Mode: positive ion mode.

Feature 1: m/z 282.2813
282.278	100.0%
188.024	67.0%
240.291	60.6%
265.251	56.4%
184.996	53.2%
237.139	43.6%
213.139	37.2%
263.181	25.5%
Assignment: Ion formula probably C18H36NO+. May be an in-source fragment. Some main peaks are unassigned, so the spectrum may be mixed. RT = 13.3 min

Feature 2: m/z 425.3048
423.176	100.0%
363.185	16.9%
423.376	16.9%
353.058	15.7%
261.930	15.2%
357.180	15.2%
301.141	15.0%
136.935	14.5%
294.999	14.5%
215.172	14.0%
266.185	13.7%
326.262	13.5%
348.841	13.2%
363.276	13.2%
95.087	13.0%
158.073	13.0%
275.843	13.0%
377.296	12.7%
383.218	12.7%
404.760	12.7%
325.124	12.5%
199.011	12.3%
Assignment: Neutral losses: CH4S to 377.296. Low-mass fragments fit 95.087 C7H11+. RT = 10.3 min

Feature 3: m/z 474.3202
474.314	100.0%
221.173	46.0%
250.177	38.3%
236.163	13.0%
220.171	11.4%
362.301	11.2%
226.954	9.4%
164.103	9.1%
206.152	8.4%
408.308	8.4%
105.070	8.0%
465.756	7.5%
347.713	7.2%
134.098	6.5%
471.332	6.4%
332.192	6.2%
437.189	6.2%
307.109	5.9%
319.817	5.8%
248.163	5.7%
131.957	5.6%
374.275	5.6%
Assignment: Ranked ion formulas (unconfirmed): C28H44NO5+, score 0.12. RT = 12.4 min

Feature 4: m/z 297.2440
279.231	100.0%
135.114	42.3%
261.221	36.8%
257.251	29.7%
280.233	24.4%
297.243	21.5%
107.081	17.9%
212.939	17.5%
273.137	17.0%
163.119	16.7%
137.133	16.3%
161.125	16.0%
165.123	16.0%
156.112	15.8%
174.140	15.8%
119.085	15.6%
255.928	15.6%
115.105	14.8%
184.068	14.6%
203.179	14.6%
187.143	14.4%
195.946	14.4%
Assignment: Composition C18H33O3+; not identified further. Some main peaks are unassigned, so the spectrum may be mixed. RT = 10.2 min

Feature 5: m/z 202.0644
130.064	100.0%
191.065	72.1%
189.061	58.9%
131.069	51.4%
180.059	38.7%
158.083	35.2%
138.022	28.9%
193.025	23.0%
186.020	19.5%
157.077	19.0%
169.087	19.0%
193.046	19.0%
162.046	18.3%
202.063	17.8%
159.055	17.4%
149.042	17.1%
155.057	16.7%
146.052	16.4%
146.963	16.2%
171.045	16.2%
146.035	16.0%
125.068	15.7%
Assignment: Not annotated. RT = 4.0 min

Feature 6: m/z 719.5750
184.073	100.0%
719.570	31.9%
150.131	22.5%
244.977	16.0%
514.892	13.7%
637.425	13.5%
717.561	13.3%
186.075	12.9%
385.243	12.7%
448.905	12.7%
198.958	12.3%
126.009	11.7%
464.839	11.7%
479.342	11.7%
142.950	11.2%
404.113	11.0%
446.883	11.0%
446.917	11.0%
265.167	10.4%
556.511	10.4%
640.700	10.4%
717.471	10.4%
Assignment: Ion formula probably C39H80N2O7P+. RT = 12.8 min

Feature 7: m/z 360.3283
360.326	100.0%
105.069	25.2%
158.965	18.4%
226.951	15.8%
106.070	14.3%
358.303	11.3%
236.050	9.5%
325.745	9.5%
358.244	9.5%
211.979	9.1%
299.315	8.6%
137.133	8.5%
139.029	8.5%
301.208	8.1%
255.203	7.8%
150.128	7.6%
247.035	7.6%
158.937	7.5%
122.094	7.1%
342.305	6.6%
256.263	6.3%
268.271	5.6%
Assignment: Ion formula probably C22H43NNaO+. This ion alone may not settle the call. RT = 12.9 min

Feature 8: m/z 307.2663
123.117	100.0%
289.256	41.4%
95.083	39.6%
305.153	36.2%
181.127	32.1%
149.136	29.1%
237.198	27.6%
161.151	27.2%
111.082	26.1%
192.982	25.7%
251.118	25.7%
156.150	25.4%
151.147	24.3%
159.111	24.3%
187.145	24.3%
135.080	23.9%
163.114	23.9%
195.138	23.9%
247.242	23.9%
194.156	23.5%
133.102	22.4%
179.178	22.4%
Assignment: Ion formula probably C20H35O2+. RT = 12.2 min

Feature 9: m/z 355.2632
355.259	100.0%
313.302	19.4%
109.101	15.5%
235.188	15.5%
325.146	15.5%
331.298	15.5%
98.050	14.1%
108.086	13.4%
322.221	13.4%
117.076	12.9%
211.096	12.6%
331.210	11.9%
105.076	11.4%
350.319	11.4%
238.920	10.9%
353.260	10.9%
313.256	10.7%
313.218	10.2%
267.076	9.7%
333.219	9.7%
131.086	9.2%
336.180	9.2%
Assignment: Ion formula probably C22H36NaO2+. This ion alone may not settle the call. Some main peaks are unassigned, so the spectrum may be mixed. RT = 12.5 min

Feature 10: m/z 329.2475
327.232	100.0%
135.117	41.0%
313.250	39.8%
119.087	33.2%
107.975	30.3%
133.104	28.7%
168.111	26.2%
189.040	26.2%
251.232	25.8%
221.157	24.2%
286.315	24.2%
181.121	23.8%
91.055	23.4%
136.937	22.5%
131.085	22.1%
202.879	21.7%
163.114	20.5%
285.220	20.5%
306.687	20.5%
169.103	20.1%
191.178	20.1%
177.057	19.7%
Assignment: Ion formula probably C20H34NaO2+. This ion alone may not settle the call. RT = 12.2 min

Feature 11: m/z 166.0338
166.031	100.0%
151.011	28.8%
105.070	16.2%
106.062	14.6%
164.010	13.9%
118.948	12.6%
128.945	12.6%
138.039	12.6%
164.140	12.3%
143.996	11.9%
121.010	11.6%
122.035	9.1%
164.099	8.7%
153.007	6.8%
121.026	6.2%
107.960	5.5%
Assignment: Neutral losses: CO to 138.039, CH3NO to 121.010. RT = 3.5 min

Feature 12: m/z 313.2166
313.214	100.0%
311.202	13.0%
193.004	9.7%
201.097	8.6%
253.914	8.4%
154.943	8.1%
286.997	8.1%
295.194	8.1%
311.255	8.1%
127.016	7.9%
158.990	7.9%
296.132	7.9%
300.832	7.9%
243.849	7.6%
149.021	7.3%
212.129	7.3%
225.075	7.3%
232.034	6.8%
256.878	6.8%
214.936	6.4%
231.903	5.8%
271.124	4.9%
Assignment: Ion formula probably C19H30NaO2+. This ion alone may not settle the call. RT = 9.9 min

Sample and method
Organism: Veillonella sp. 6127
Instrument: maXis
Material: biofilm extract
Dataset: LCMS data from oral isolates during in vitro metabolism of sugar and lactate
